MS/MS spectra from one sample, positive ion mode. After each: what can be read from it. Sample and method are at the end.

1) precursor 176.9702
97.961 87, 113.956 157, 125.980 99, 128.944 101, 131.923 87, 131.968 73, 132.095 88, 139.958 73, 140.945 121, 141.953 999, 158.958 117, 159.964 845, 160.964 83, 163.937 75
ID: Likely inorganic or metal-containing ion. (p = 0.65). It comes off at 1.6 min.

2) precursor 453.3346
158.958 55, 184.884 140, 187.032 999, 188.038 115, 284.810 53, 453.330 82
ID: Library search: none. Tentative formulas, best first: C23H50O6P+ (score 0.15, explains 61%). It comes off at 10.5 min.

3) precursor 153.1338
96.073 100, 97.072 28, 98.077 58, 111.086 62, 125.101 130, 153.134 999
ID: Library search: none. No formula scored well. Mass differences fit C3H6 to 111.086, C4H8 to 97.072. It comes off at 11.3 min.

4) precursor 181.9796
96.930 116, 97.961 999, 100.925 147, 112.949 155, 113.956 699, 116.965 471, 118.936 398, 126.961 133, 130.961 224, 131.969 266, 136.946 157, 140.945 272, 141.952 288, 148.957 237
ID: Likely inorganic or metal-containing ion. (p = 0.80). It comes off at 12.7 min.

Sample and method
Acquired on: maXis
Run type: blank
Data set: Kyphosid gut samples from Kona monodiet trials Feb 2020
